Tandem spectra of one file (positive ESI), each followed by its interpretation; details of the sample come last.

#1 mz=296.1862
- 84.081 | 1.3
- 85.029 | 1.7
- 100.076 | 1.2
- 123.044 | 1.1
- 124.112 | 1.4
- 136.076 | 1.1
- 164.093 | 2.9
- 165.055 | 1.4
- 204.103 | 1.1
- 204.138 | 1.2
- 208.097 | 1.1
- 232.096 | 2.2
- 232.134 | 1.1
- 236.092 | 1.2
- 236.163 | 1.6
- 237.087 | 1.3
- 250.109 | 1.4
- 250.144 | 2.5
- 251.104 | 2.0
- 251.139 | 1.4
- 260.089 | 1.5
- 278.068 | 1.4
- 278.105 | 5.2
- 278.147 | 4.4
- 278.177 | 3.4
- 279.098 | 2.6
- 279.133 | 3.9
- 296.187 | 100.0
Best ion formula, uncertain: C16H26NO4+. RT = 0.7 min

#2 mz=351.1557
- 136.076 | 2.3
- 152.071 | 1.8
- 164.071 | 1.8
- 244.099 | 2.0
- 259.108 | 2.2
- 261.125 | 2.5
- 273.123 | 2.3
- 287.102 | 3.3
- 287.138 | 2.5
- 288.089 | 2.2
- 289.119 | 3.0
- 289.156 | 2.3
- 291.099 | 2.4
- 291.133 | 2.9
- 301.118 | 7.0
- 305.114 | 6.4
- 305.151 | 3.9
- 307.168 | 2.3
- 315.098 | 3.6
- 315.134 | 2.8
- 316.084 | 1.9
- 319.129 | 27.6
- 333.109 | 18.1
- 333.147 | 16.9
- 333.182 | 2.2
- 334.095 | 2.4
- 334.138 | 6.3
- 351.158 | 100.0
Losses from the precursor: CH4O to 319.129, 2 H2O to 315.134, CH2O2 to 305.151, C2H6O to 305.114. Low-mass fragments fit 152.071 C8H10NO2+. RT = 0.8 min

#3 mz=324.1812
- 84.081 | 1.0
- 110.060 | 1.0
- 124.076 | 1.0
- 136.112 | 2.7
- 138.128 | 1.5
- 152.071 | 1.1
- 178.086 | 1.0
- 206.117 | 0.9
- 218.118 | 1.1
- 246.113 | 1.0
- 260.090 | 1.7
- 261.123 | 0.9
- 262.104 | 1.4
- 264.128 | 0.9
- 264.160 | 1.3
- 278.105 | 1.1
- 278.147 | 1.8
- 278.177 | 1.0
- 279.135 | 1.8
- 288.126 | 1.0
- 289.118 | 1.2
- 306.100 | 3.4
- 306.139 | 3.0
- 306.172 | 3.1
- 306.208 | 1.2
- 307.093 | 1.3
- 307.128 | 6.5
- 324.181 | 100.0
Best ion formula, uncertain: C17H26NO5+. This scan alone may not settle the call. RT = 0.7 min

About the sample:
Source given for the study: environmental samples
MS platform: Q Exactive
Study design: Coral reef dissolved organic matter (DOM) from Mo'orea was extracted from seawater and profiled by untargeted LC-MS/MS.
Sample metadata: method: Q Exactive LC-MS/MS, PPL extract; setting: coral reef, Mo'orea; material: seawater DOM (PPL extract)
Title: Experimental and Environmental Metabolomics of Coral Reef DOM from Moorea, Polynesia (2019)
